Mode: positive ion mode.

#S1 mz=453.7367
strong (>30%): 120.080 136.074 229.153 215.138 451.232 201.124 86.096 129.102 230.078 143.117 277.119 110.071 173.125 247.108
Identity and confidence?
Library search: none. No confident formula. By mass alone: 129.102 C6H13N2O+, 120.080 C8H10N+, 110.071 C5H8N3+, 86.096 C5H12N+. Commonly read as 120.080 (phenylalanine immonium), 110.071 (histidine immonium), 86.096 (leucine or isoleucine immonium), though other structures fit. It comes off at 206 s.

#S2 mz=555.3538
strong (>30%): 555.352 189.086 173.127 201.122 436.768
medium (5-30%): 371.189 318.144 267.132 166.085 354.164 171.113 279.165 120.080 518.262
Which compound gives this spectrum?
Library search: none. No confident formula. By mass alone: 171.113 C8H15N2O2+, 120.080 C8H10N+. Commonly read as 120.080 (phenylalanine immonium), though other structures fit. It comes off at 207 s.

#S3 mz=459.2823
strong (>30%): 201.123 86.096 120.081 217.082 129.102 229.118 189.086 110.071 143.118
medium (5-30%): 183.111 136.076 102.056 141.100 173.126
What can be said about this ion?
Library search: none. No confident formula. By mass alone: 143.118 C7H15N2O+, 129.102 C6H13N2O+, 120.081 C8H10N+, 110.071 C5H8N3+, 86.096 C5H12N+. Commonly read as 120.081 (phenylalanine immonium), 110.071 (histidine immonium), 86.096 (leucine or isoleucine immonium), though other structures fit. It comes off at 206 s.

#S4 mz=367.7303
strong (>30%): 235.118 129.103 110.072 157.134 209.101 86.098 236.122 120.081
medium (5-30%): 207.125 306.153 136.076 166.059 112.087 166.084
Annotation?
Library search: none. No confident formula. By mass alone: 136.076 C8H10NO+, 120.081 C8H10N+. Commonly read as 136.076 (tyrosine immonium), 120.081 (phenylalanine immonium), though other structures fit. It comes off at 208 s.

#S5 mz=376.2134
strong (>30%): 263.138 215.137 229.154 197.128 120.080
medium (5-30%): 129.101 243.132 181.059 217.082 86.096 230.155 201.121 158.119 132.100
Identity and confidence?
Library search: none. No confident formula. By mass alone: 120.080 C8H10N+, 86.096 C5H12N+. Commonly read as 120.080 (phenylalanine immonium), 86.096 (leucine or isoleucine immonium), though other structures fit. It comes off at 206 s.

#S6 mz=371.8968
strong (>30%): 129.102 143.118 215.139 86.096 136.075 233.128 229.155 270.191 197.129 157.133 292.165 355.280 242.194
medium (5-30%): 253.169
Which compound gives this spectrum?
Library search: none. No confident formula. By mass alone: 157.133 C8H17N2O+, 143.118 C7H15N2O+, 129.102 C6H13N2O+, 86.096 C5H12N+. Commonly read as 86.096 (leucine or isoleucine immonium), though other structures fit. It comes off at 207 s.

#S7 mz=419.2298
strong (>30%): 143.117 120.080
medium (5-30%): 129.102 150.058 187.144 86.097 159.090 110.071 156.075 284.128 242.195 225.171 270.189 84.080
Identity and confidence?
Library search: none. No confident formula. By mass alone: 143.117 C7H15N2O+, 129.102 C6H13N2O+, 110.071 C5H8N3+, 86.097 C5H12N+, 84.080 C5H10N+. Commonly read as 110.071 (histidine immonium), 86.097 (leucine or isoleucine immonium), though other structures fit. It comes off at 206 s.

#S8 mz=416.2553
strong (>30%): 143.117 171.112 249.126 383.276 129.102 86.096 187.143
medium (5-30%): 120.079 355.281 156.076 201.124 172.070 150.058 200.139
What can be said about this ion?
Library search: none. No confident formula. By mass alone: 143.117 C7H15N2O+, 129.102 C6H13N2O+, 86.096 C5H12N+. Commonly read as 86.096 (leucine or isoleucine immonium), though other structures fit. It comes off at 204 s.

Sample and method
Organism or sample type: Homo sapiens
Instrument: maXis
Sample: clinical group: cystic fibrosis; method: Bruker maXis Impact II, C18 reversed-phase LC-MS/MS; extract: ethyl acetate and methanol; material: sputum
Data set: Longitudinal CF Sputum Samples
